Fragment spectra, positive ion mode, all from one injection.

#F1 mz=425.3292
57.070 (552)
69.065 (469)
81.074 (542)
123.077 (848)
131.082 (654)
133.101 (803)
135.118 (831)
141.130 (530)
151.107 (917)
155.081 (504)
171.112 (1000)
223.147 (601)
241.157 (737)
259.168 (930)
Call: Low-mass fragments fit 171.112 C8H15N2O2+, 155.081 C7H11N2O2+, 151.107 C5H15N2O3+, 57.070 C4H9+. It comes off at 170 s.

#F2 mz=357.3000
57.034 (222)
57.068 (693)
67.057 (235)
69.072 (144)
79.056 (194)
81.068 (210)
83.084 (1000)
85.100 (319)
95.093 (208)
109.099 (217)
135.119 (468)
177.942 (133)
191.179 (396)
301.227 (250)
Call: Likely formula C21H40O4 ([M+H]+, ion C21H41O4+). Some main peaks are unassigned, so the spectrum may be mixed. It comes off at 172 s.

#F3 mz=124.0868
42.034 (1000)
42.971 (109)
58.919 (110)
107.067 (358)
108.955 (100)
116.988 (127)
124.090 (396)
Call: Likely formula C6H9N3 ([M+H]+, ion C6H10N3+). It comes off at 172 s.
Peaks: m/z 42.034 C2H4N+ (loss of C4H6N2)
Candidates for C6H9N3 [M+H]+, with the chance of each: benzene-1,3,5-triamine, Nc1cc(N)cc(N)c1 (0.28); 2-amino-4,6-dimethylpyrimidine, Cc1cc(C)nc(N)n1 (0.04); benzene-1,2,4-triamine, Nc1ccc(N)c(N)c1 (0.03); none of these (0.65)

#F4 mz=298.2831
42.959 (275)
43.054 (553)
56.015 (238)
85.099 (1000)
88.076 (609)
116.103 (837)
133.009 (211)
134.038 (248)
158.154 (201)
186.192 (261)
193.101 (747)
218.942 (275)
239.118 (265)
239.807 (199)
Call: Low-mass fragments fit 88.076 C4H10NO+, 43.054 C3H7+. It comes off at 175 s.

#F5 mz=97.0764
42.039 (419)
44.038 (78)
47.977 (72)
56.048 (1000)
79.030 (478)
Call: The ion is C5H9N2+. A better scan would help confirm this. It comes off at 175 s.
Peaks: m/z 56.048 C3H6N+ (loss of C2H3N)

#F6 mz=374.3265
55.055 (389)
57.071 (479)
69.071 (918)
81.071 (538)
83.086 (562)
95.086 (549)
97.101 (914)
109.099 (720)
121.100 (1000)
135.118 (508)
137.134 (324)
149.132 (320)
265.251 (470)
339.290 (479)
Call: Likely formula C21H40O4 ([M+NH4]+, ion C21H44NO4+). A better scan would help confirm this. It comes off at 176 s.
Peaks: m/z 55.055 C4H7+; m/z 69.071 C5H9+; m/z 81.071 C6H9+; m/z 83.086 C6H11+; m/z 97.101 C7H13+; m/z 121.100 C9H13+; m/z 149.132 C11H17+; m/z 265.251 C18H33O+

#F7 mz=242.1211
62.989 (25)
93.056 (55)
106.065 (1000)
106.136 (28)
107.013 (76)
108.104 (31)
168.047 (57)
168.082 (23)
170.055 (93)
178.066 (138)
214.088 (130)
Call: Best ion formula, uncertain: C12H20NO2S+. A better scan would help confirm this. It comes off at 180 s.
Peaks: m/z 106.065 C7H8N+; m/z 168.047 C8H10NOS+ (loss of C4H10O); m/z 214.088 C10H16NO2S+ (loss of C2H4)

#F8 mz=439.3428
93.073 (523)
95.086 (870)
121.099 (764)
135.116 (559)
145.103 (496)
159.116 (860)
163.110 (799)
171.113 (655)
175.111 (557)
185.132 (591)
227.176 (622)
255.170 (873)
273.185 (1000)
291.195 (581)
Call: Low-mass fragments fit 159.116 C12H15+, 135.116 C10H15+, 95.086 C7H11+. It comes off at 183 s.

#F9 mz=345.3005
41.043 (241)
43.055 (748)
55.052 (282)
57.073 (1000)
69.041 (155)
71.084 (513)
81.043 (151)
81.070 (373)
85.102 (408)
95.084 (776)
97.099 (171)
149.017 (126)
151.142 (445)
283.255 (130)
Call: The ion is C20H41O4+. Some main peaks are unassigned, so the spectrum may be mixed. It comes off at 187 s.

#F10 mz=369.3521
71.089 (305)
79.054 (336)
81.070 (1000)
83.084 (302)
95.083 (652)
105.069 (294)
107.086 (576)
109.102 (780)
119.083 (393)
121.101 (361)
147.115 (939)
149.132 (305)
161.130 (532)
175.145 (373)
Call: The ion is C27H45+. A better scan would help confirm this. Some main peaks are unassigned, so the spectrum may be mixed. It comes off at 190 s.

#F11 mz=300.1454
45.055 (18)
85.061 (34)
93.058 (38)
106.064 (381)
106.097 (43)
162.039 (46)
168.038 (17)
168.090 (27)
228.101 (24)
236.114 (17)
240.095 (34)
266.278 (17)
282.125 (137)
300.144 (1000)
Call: Low-mass fragments fit 106.097 C3H12N3O+, 106.064 C7H8N+. It comes off at 190 s.

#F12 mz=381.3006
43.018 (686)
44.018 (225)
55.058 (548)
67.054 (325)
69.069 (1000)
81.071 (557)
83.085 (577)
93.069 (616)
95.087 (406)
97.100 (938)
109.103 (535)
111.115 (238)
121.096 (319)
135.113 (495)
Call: The ion is C23H41O4+. A better scan would help confirm this. Some main peaks are unassigned, so the spectrum may be mixed. It comes off at 193 s.

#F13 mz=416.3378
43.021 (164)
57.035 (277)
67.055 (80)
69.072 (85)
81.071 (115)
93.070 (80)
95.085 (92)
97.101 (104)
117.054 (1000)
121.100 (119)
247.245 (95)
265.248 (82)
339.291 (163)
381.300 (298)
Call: Low-mass fragments fit 117.054 C5H9O3+, 97.101 C7H13+, 95.085 C7H11+. It comes off at 193 s.

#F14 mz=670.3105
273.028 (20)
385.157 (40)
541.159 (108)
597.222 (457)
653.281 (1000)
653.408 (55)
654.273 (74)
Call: Neutral losses: NH3 to 653.281. Ranked ion formulas (unconfirmed): C38H44N3O8+ 0.13. It comes off at 194 s.

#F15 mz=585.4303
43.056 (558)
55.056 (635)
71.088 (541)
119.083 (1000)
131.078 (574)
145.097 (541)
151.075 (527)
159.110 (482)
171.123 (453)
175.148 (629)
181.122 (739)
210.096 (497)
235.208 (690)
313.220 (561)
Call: Best ion formula, uncertain: C40H57O3+. Some main peaks are unassigned, so the spectrum may be mixed. It comes off at 196 s.

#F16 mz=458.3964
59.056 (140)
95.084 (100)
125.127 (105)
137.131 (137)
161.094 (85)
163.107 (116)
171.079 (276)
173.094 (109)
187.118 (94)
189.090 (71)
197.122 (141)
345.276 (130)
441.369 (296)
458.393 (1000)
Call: Low-mass fragments fit 163.107 C6H15N2O3+. It comes off at 196 s.

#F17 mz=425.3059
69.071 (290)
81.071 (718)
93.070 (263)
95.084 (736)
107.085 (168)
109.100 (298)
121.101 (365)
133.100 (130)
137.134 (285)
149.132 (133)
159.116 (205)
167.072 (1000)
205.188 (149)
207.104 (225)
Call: Low-mass fragments fit 159.116 C12H15+, 149.132 C11H17+, 121.101 C9H13+, 109.100 C8H13+, 107.085 C8H11+. It comes off at 197 s.

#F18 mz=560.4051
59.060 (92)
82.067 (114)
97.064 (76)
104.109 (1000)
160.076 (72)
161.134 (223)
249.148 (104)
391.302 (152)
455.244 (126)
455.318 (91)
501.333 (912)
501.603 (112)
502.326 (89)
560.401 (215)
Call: Best ion formula, uncertain: C28H60NNaO6P+. It comes off at 200 s.

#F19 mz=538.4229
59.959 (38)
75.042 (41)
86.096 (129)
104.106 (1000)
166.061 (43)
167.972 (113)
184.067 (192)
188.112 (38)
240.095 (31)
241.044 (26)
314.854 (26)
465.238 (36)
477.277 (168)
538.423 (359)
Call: Tentatively the lipid LPC O-20:0 (C28H60NO6P, [M+H]+). A better scan would help confirm this. It comes off at 200 s.
Peaks: m/z 86.096 C5H12N+; m/z 104.106 C5H14NO+; m/z 166.061 C5H13NO3P+; m/z 538.423 C28H61NO6P+ precursor

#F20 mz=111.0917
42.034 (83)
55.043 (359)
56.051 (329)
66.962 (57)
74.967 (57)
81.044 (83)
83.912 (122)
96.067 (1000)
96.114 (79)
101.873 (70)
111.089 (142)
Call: The ion is C6H11N2+. A better scan would help confirm this. It comes off at 201 s.
Peaks: m/z 42.034 C2H4N+ (loss of C4H7N); m/z 81.044 C4H5N2+ (loss of C2H6)

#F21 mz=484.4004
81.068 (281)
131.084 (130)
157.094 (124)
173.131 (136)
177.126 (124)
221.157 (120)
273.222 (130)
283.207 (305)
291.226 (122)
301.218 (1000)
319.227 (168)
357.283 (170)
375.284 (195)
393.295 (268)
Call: Low-mass fragments fit 173.131 C13H17+. It comes off at 202 s.

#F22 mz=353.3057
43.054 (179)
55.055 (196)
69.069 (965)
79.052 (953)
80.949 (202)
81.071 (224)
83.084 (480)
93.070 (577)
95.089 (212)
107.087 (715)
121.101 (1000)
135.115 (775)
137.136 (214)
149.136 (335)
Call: The ion is C22H41O3+. It comes off at 202 s.

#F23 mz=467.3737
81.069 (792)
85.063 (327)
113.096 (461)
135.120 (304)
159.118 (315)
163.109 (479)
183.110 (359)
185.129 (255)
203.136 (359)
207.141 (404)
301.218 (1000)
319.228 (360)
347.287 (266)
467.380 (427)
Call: Low-mass fragments fit 113.096 C7H13O+, 81.069 C6H9+. It comes off at 202 s.

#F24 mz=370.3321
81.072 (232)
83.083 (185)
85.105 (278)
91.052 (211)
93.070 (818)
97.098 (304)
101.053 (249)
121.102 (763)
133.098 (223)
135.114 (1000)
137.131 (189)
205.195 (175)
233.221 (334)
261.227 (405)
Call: Best ion formula, uncertain: C22H44NO3+. Some main peaks are unassigned, so the spectrum may be mixed. It comes off at 204 s.

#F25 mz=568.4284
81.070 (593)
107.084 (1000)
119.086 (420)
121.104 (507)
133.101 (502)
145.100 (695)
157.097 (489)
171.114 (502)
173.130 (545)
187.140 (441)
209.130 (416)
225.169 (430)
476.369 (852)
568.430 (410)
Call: Low-mass fragments fit 157.097 C7H13N2O2+, 145.100 C11H13+. It comes off at 206 s.

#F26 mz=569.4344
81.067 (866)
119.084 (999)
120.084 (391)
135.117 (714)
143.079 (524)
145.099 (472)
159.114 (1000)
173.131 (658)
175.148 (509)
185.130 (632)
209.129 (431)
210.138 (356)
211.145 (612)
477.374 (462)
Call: Best ion formula, uncertain: C40H57O2+. Some main peaks are unassigned, so the spectrum may be mixed. It comes off at 207 s.

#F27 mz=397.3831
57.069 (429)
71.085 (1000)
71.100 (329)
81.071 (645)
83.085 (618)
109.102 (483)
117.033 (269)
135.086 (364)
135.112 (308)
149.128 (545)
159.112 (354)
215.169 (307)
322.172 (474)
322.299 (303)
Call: Best ion formula, uncertain: C29H49+. It comes off at 208 s.

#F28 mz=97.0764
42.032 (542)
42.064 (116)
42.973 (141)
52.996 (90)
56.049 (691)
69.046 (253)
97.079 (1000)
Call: Neutral losses: C2H4 to 69.046. Low-mass fragments fit 56.049 C3H6N+. It comes off at 213 s.

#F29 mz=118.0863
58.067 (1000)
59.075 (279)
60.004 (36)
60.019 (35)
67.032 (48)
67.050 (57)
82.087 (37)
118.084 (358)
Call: The ion is C5H12NO2+. Some main peaks are unassigned, so the spectrum may be mixed. It comes off at 213 s.

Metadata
Species: Mus musculus
Study design: Stool and cecal contents from mice were compared across groups: germ free controls, mice humanized with microbiota from an alcoholic cirrhosis donor, and those also treated with Lactobacillus rhamnosus GG. The study asks how alcohol-associated microbiota and LGG affect gut metabolism.
Method: Q-TOF positive mode, MS/MS, CSH column
Dataset: Metabolomics Workbench ST000321 - GNPS - Effects of LGG on current drinkers gut metabolism
Tags: Metabolomics Workbench, ST000321, Metabolomics
Accession: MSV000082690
